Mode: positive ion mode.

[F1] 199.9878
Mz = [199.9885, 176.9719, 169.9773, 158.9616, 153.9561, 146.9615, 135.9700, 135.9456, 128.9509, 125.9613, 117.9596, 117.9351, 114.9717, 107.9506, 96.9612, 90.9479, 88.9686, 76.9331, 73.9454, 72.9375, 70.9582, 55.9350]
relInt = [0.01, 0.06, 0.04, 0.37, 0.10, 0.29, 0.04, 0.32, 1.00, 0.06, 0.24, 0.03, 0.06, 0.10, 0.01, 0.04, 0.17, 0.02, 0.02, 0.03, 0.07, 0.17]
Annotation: Likely inorganic or metal-containing ion. (p = 0.80). Elutes at 9.6 min.

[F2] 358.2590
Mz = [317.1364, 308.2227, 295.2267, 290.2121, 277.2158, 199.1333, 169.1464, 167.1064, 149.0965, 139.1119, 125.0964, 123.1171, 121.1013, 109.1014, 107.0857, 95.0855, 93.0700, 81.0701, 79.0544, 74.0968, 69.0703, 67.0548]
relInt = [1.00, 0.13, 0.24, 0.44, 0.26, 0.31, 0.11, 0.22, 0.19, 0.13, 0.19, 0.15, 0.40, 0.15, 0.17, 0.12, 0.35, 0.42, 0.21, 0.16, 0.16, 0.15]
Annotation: C19H36NO5+; most likely C19H35NO5 as [M+H]+. No structure assigned. (p = 0.90). Elutes at 9.6 min.
Peaks: 308.2227 C18H30NO3+ loss of CH6O2; 295.2267 C18H31O3+ loss of CH5NO2; 290.2121 C18H28NO2+ loss of CH8O3; 277.2158 C18H29O2+ loss of CH7NO3; 199.1333 C11H19O3+ loss of C8H17NO2; 167.1064 C10H15O2+ loss of C9H21NO3; 149.0965 C10H13O+; 139.1119 C9H15O+; 125.0964 C8H13O+; 123.1171 C9H15+; 109.1014 C8H13+; 107.0857 C8H11+; 95.0855 C7H11+; 93.0700 C7H9+; 81.0701 C6H9+; 79.0544 C6H7+; 74.0968 C4H12N+; 69.0703 C5H9+; 67.0548 C5H7+

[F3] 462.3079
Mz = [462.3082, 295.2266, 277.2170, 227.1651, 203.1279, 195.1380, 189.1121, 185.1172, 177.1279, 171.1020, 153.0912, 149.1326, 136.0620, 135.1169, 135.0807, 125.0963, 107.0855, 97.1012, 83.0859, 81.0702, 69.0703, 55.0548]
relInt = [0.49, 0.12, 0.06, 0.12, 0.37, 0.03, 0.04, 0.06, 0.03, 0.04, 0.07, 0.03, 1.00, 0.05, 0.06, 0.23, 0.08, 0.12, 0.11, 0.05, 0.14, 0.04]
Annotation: Tentative composition C24H40N5O4+. (p = 0.52). Elutes at 9.7 min.
Peaks: 462.3082 C24H40N5O4+ (precursor); 295.2266 C18H31O3+ loss of C6H9N5O; 277.2170 C18H29O2+ loss of C6H11N5O2; 227.1651 C13H23O3+; 203.1279 C10H19O4+; 189.1121 C9H17O4+; 185.1172 C10H17O3+; 153.0912 C9H13O2+; 136.0620 C5H6N5+; 135.1169 C10H15+; 135.0807 C9H11O+; 125.0963 C8H13O+; 107.0855 C8H11+; 97.1012 C7H13+; 83.0859 C6H11+; 81.0702 C6H9+; 69.0703 C5H9+; 55.0548 C4H7+

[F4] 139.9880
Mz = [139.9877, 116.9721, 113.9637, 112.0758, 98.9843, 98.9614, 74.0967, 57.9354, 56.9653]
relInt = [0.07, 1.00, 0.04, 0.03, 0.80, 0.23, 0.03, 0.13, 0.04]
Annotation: Likely inorganic or metal-containing ion. (p = 0.80). Elutes at 9.7 min.

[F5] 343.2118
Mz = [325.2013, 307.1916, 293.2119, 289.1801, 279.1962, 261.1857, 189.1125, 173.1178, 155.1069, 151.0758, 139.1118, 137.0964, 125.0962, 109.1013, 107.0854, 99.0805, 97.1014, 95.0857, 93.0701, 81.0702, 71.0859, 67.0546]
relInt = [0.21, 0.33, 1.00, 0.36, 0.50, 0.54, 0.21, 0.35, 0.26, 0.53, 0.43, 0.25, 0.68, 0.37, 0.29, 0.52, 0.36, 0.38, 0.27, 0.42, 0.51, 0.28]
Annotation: The ion is C18H31O6+. (p = 0.98). Elutes at 9.7 min.
Peaks: 325.2013 C18H29O5+ loss of H2O; 307.1916 C18H27O4+ loss of 2 H2O; 289.1801 C18H25O3+ loss of 3 H2O; 279.1962 C17H27O3+ loss of CH2O2 + H2O; 261.1857 C17H25O2+ loss of CH6O4; 189.1125 C9H17O4+ loss of C9H14O2; 173.1178 C9H17O3+ loss of C9H14O3; 155.1069 C9H15O2+ loss of C9H16O4; 151.0758 C9H11O2+ loss of C9H20O4; 139.1118 C9H15O+; 137.0964 C9H13O+; 125.0962 C8H13O+; 109.1013 C8H13+; 107.0854 C8H11+; 99.0805 C6H11O+; 97.1014 C7H13+; 95.0857 C7H11+; 93.0701 C7H9+; 81.0702 C6H9+; 71.0859 C5H11+; 67.0546 C5H7+

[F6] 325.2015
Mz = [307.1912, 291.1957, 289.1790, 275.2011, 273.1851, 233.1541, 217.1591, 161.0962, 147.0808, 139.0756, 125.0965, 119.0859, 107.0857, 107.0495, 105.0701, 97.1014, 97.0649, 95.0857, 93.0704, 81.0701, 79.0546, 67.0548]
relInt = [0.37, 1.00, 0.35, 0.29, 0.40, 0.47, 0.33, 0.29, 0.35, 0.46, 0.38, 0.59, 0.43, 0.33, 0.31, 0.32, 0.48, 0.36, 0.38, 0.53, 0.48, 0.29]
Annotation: The ion is C18H29O5+. (p = 0.99). Elutes at 9.7 min.
Peaks: 307.1912 C18H27O4+ loss of H2O; 233.1541 C15H21O2+ loss of C3H8O3; 217.1591 C15H21O+ loss of C3H8O4; 161.0962 C11H13O+ loss of C7H16O4; 147.0808 C10H11O+ loss of C8H18O4; 139.0756 C8H11O2+ loss of C10H18O3; 125.0965 C8H13O+; 119.0859 C9H11+; 107.0857 C8H11+; 107.0495 C7H7O+; 105.0701 C8H9+; 97.1014 C7H13+; 97.0649 C6H9O+; 95.0857 C7H11+; 93.0704 C7H9+; 81.0701 C6H9+; 79.0546 C6H7+; 67.0548 C5H7+

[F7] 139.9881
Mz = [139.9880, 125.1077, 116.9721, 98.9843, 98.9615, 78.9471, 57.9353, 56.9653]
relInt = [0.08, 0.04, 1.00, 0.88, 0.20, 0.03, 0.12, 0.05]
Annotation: Likely inorganic or metal-containing ion. (p = 0.80). Elutes at 9.9 min.

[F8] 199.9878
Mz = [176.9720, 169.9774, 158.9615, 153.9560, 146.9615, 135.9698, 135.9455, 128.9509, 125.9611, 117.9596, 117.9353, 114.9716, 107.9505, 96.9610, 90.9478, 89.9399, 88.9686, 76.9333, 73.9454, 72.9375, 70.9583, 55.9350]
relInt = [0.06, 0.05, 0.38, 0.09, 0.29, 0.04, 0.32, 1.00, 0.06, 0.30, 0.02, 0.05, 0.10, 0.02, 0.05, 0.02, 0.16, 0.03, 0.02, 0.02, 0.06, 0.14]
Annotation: Likely inorganic or metal-containing ion. (p = 0.80). Elutes at 9.9 min.

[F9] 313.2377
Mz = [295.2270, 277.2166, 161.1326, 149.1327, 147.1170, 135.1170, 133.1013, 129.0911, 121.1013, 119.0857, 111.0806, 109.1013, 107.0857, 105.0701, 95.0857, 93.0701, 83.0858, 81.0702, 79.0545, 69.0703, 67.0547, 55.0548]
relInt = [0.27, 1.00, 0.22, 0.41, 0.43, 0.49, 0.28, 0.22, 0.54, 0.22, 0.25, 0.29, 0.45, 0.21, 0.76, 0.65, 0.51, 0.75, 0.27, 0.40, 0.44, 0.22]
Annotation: Tentatively the lipid FA 18:1;O3 (C18H34O5, [M+H-H2O]+). (p = 0.51). Elutes at 9.9 min.
Peaks: 295.2270 C18H31O3+ loss of H2O; 277.2166 C18H29O2+ loss of 2 H2O; 161.1326 C12H17+ loss of C6H16O4; 149.1327 C11H17+ loss of C7H16O4; 147.1170 C11H15+ loss of C7H18O4; 135.1170 C10H15+ loss of C8H18O4; 133.1013 C10H13+ loss of C8H20O4; 129.0911 C7H13O2+ loss of C11H20O2; 119.0857 C9H11+ loss of C9H22O4; 111.0806 C7H11O+; 109.1013 C8H13+; 107.0857 C8H11+; 105.0701 C8H9+; 95.0857 C7H11+; 93.0701 C7H9+; 83.0858 C6H11+; 81.0702 C6H9+; 79.0545 C6H7+; 69.0703 C5H9+; 67.0547 C5H7+; 55.0548 C4H7+

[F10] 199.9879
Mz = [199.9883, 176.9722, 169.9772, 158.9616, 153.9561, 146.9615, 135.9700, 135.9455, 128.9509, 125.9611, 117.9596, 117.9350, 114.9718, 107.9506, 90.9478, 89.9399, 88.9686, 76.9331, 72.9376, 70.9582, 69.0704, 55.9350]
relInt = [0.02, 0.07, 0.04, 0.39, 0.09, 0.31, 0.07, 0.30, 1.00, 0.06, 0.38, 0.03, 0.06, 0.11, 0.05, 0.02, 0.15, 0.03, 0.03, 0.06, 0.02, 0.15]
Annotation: Likely inorganic or metal-containing ion. (p = 0.80). Elutes at 10.0 min.

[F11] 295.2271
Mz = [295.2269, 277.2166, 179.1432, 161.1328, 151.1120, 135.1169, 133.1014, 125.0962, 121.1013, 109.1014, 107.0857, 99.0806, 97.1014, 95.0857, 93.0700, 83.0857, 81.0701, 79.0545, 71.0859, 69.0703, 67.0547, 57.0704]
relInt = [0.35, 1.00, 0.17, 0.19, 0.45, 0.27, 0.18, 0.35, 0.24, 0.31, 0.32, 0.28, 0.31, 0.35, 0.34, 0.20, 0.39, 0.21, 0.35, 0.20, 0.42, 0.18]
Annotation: C18H31O3+; most likely C18H30O3 as [M+H]+. No structure assigned. (p = 0.97). Elutes at 10.1 min.
Peaks: 295.2269 C18H31O3+ (precursor); 277.2166 C18H29O2+ loss of H2O; 179.1432 C12H19O+ loss of C6H12O2; 161.1328 C12H17+ loss of C6H14O3; 151.1120 C10H15O+ loss of C8H16O2; 135.1169 C10H15+ loss of C8H16O3; 133.1014 C10H13+ loss of C8H18O3; 125.0962 C8H13O+ loss of C10H18O2; 109.1014 C8H13+ loss of C10H18O3; 107.0857 C8H11+ loss of C10H20O3; 99.0806 C6H11O+ loss of C12H20O2; 97.1014 C7H13+ loss of C11H18O3; 95.0857 C7H11+; 93.0700 C7H9+; 83.0857 C6H11+; 81.0701 C6H9+; 79.0545 C6H7+; 71.0859 C5H11+; 69.0703 C5H9+; 67.0547 C5H7+; 57.0704 C4H9+

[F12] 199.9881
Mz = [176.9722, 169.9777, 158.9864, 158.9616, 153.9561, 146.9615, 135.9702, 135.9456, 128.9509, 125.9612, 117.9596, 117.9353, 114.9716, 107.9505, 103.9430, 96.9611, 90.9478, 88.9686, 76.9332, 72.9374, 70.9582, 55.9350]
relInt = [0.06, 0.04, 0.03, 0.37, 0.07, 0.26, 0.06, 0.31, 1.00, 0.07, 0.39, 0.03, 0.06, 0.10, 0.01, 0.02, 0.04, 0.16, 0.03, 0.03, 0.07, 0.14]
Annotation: Likely inorganic or metal-containing ion. (p = 0.80). Elutes at 10.1 min.

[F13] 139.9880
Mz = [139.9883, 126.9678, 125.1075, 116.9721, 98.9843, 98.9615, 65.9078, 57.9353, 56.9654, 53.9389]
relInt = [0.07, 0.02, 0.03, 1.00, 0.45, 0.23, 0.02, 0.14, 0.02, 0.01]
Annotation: Likely inorganic or metal-containing ion. (p = 0.80). Elutes at 10.2 min.

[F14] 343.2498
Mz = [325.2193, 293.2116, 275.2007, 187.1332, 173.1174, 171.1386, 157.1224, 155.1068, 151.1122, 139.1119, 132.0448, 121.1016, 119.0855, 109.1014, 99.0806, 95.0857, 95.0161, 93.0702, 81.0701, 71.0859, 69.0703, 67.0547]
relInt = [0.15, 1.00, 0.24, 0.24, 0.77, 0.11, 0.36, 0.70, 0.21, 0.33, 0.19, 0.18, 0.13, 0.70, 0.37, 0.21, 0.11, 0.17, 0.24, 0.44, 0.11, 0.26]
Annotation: C19H35O5+; most likely C19H34O5 as [M+H]+. No structure assigned. (p = 0.85). Elutes at 10.2 min.
Peaks: 293.2116 C18H29O3+ loss of CH6O2; 275.2007 C18H27O2+ loss of CH8O3; 187.1332 C10H19O3+ loss of C9H16O2; 173.1174 C9H17O3+ loss of C10H18O2; 171.1386 C10H19O2+ loss of C9H16O3; 157.1224 C9H17O2+ loss of C10H18O3; 155.1068 C9H15O2+ loss of C10H20O3; 151.1122 C10H15O+ loss of C9H20O4; 139.1119 C9H15O+; 119.0855 C9H11+; 109.1014 C8H13+; 99.0806 C6H11O+; 95.0857 C7H11+; 93.0702 C7H9+; 81.0701 C6H9+; 71.0859 C5H11+; 69.0703 C5H9+; 67.0547 C5H7+

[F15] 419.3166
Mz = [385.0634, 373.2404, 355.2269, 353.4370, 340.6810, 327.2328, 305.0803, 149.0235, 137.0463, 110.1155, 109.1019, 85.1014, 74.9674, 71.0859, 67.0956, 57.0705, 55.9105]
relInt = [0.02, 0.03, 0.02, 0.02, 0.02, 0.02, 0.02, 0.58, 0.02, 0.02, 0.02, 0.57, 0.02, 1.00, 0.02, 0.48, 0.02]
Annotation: Candidate ion formulas, none certain: C26H43O4+ 0.81. The first would be C26H42O4 as [M+H]+. Assuming C26H43O4+: main product ions: 149.0235 C8H5O3+, 85.1014 C6H13+, 71.0859 C5H11+, 57.0705 C4H9+. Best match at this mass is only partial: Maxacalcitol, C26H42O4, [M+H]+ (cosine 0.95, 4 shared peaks). Elutes at 10.2 min.

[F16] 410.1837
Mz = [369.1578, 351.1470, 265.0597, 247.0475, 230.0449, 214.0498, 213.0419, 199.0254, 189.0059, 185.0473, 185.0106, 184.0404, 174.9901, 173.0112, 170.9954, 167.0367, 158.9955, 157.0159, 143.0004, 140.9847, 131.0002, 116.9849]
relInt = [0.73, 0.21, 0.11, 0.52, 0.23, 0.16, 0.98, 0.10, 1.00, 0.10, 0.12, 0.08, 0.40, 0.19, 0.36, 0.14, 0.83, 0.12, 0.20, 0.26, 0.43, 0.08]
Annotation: Likely metal adduct ion. (p = 0.63). Elutes at 10.2 min.

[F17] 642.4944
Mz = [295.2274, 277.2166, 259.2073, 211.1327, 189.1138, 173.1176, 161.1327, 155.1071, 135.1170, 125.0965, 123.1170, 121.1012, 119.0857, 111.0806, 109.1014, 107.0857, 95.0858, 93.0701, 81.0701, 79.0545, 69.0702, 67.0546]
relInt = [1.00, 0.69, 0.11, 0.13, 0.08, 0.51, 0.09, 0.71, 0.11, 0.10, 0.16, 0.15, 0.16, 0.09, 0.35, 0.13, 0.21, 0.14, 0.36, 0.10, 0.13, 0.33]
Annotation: Tentatively the lipid FA 18:2;O2 (C18H32O4, [2M+NH4]+). Another ion of the same compound would help confirm this. (p = 0.56). Elutes at 10.2 min.
Peaks: 295.2274 C18H31O3+; 277.2166 C18H29O2+; 211.1327 C12H19O3+; 173.1176 C9H17O3+; 161.1327 C12H17+; 155.1071 C9H15O2+; 135.1170 C10H15+; 125.0965 C8H13O+; 123.1170 C9H15+; 119.0857 C9H11+; 111.0806 C7H11O+; 109.1014 C8H13+; 107.0857 C8H11+; 95.0858 C7H11+; 93.0701 C7H9+; 81.0701 C6H9+; 79.0545 C6H7+; 69.0702 C5H9+; 67.0546 C5H7+

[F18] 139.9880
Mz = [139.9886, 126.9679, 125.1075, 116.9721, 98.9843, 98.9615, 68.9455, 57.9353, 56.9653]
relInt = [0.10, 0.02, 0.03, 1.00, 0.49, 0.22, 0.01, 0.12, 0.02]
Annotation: Likely inorganic or metal-containing ion. (p = 0.80). Elutes at 10.3 min.

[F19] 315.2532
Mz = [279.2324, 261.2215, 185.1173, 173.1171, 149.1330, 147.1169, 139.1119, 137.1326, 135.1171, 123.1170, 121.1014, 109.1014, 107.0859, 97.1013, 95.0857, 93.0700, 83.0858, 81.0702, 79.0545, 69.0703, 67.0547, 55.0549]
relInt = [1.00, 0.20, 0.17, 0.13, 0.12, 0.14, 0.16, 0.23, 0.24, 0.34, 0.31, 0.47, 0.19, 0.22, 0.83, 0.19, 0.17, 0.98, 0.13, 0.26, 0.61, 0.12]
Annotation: Tentatively the lipid FA 18:1;O2 (C18H34O4, [M+H]+). (p = 0.54). Elutes at 10.3 min.
Peaks: 279.2324 C18H31O2+ loss of 2 H2O; 261.2215 C18H29O+ loss of 3 H2O; 185.1173 C10H17O3+ loss of C8H18O; 173.1171 C9H17O3+ loss of C9H18O; 149.1330 C11H17+ loss of C7H18O4; 147.1169 C11H15+ loss of C7H20O4; 139.1119 C9H15O+ loss of C9H20O3; 137.1326 C10H17+ loss of C8H18O4; 135.1171 C10H15+ loss of C8H20O4; 123.1170 C9H15+ loss of C9H20O4; 109.1014 C8H13+; 107.0859 C8H11+; 97.1013 C7H13+; 95.0857 C7H11+; 93.0700 C7H9+; 83.0858 C6H11+; 81.0702 C6H9+; 79.0545 C6H7+; 69.0703 C5H9+; 67.0547 C5H7+; 55.0549 C4H7+

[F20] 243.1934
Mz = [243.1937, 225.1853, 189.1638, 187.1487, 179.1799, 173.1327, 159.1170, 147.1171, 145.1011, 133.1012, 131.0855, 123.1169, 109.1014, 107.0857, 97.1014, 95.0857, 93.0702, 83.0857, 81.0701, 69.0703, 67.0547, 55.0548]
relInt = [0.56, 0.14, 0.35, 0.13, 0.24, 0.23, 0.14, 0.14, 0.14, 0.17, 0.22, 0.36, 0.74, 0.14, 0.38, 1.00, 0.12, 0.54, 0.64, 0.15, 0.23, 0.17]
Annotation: No formula scored well. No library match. Elutes at 10.3 min.

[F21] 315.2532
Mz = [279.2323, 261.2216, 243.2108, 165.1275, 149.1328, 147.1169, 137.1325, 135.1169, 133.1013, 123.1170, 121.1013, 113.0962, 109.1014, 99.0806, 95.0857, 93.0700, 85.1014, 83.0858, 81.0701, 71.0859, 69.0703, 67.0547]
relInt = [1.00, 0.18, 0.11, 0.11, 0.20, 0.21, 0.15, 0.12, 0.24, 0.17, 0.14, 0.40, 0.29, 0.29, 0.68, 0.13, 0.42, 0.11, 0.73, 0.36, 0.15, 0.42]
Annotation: C18H35O4+; most likely C18H34O4 as [M+H]+. No structure assigned. (p = 0.93). Elutes at 10.4 min.
Peaks: 279.2323 C18H31O2+ loss of 2 H2O; 261.2216 C18H29O+ loss of 3 H2O; 243.2108 C18H27+ loss of H8O4; 165.1275 C11H17O+ loss of C7H18O3; 149.1328 C11H17+ loss of C7H18O4; 147.1169 C11H15+ loss of C7H20O4; 137.1325 C10H17+ loss of C8H18O4; 135.1169 C10H15+ loss of C8H20O4; 133.1013 C10H13+ loss of C8H22O4; 123.1170 C9H15+ loss of C9H20O4; 113.0962 C7H13O+; 109.1014 C8H13+; 99.0806 C6H11O+; 95.0857 C7H11+; 93.0700 C7H9+; 85.1014 C6H13+; 83.0858 C6H11+; 81.0701 C6H9+; 71.0859 C5H11+; 69.0703 C5H9+; 67.0547 C5H7+

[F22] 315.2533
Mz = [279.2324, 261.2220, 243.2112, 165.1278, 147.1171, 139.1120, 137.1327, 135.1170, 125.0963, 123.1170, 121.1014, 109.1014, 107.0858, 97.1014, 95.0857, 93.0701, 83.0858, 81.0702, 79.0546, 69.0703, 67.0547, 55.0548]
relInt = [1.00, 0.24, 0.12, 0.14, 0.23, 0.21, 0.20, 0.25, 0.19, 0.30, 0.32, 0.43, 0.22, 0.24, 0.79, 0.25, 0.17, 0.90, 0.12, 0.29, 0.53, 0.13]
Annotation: Tentatively the lipid FA 18:1;O2 (C18H34O4, [M+H]+). (p = 0.55). Elutes at 10.5 min.
Peaks: 279.2324 C18H31O2+ loss of 2 H2O; 261.2220 C18H29O+ loss of 3 H2O; 243.2112 C18H27+ loss of H8O4; 165.1278 C11H17O+ loss of C7H18O3; 147.1171 C11H15+ loss of C7H20O4; 139.1120 C9H15O+ loss of C9H20O3; 137.1327 C10H17+ loss of C8H18O4; 135.1170 C10H15+ loss of C8H20O4; 125.0963 C8H13O+ loss of C10H22O3; 123.1170 C9H15+ loss of C9H20O4; 109.1014 C8H13+; 107.0858 C8H11+; 97.1014 C7H13+; 95.0857 C7H11+; 93.0701 C7H9+; 83.0858 C6H11+; 81.0702 C6H9+; 79.0546 C6H7+; 69.0703 C5H9+; 67.0547 C5H7+; 55.0548 C4H7+

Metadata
Mass spectrometer: Q Exactive
Study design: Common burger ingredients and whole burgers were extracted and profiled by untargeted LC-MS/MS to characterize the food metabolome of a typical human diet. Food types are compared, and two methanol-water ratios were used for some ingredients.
Run details: method: reverse phase C18, positive ESI, Q Exactive; material: Tomato; extract: methanol-water 1:1
Study: Burger ingredients common human diet
Accession: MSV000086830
